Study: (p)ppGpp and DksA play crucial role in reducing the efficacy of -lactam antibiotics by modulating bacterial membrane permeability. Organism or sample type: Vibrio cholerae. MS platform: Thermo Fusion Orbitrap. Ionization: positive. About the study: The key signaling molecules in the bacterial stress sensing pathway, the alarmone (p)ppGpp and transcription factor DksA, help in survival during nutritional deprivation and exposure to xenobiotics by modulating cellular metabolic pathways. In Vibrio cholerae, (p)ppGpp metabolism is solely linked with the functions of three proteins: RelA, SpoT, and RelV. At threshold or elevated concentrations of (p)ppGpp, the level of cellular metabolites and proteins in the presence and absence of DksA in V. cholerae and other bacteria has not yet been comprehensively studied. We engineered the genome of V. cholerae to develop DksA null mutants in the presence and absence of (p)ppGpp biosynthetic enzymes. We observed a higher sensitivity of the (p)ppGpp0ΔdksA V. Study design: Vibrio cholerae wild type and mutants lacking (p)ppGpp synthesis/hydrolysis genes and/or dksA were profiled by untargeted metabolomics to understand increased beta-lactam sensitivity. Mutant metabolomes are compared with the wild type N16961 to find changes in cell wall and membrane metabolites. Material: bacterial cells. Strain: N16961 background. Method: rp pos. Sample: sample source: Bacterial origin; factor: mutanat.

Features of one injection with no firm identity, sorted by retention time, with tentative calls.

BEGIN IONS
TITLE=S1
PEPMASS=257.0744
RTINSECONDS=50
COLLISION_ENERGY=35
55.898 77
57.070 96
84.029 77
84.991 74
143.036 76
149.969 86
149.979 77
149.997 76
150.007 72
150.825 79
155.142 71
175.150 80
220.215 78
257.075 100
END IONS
Composition C8H14N2NaO6+; not identified further. Another ion of the same compound would help confirm this. Some main peaks are unassigned, so the spectrum may be mixed. The spectrum may be mixed.

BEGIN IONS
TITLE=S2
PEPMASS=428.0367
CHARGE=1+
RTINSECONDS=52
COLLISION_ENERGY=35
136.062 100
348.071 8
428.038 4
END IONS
[M+H]+ of C10H15N5O10P2; best candidate, uncertain: Adenosine 5'-diphosphate, Nc1ncnc2c1ncn2C1OC(COP(=O)(O)OP(=O)(O)O)C(O)C1O.
Structure candidates for C10H15N5O10P2 [M+H]+, most likely first: Adenosine 5'-diphosphate, Nc1ncnc2c1ncn2C1OC(COP(=O)(O)OP(=O)(O)O)C(O)C1O 69% | Adenosine 3',5'-diphosphate, Nc1ncnc2c1ncn2C1OC(COP(=O)(O)O)C(OP(=O)(O)O)C1O 5% | other 26%
Peak assignments: 136.062 = C5H6N5+ | 348.071 = C10H15N5O7P+ (HPO3 lost) | 428.038 = C10H16N5O10P2+ (precursor)

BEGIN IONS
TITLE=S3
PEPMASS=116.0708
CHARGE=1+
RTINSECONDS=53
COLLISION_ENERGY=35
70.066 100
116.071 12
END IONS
C5H10NO2+; most likely C5H9NO2 as [M+H]+. No structure assigned.
Structure candidates for C5H9NO2 [M+H]+, most likely first: Proline, O=C(O)C1CCCN1 24% | Allylglycine, C=CCC(N)C(=O)O 3% | other 73%
Peak assignments: 70.066 = C4H8N+ (CH2O2 lost) | 116.071 = C5H10NO2+ (precursor)

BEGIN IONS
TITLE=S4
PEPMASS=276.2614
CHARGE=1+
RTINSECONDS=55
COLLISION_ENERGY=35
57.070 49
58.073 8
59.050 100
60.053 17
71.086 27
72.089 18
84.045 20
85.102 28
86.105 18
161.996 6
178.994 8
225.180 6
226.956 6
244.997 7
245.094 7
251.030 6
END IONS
C16H35O3+; most likely C16H34O3 as [M+H]+. No structure assigned. What was isolated is the M+1 isotope of that ion.

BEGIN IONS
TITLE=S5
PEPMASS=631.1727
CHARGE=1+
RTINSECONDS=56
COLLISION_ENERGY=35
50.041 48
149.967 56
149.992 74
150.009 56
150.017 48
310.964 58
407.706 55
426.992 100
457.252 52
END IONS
C19H34N7O13P2+; most likely C19H33N7O13P2 as [M+H]+. No structure assigned. What was isolated is the M+1 isotope of that ion.

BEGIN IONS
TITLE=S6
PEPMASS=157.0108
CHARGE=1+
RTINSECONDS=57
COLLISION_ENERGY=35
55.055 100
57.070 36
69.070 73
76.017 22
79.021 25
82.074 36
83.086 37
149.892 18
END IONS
Unassigned.

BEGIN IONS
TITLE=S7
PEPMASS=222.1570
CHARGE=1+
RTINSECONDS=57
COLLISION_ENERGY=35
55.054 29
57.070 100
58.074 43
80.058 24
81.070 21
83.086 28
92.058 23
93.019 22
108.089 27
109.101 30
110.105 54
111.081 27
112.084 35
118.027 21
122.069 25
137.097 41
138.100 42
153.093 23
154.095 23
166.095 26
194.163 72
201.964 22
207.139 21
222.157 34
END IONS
Composition C14H21O2+; not identified further. What was isolated is the M+1 isotope of that ion.

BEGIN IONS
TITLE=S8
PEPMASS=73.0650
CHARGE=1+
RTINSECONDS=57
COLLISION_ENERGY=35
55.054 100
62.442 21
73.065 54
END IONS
Composition C4H9O+; not identified further. This scan alone may not settle the call.
Structure candidates for C4H8O [M+H]+, most likely first: 2-methylpropanal, CC(C)C=O 13% | Butanone, CCC(C)=O 6% | Butanal, CCCC=O 3% | other 78%
Peak assignments: 55.054 = C4H7+ (H2O lost) | 73.065 = C4H9O+ (precursor)
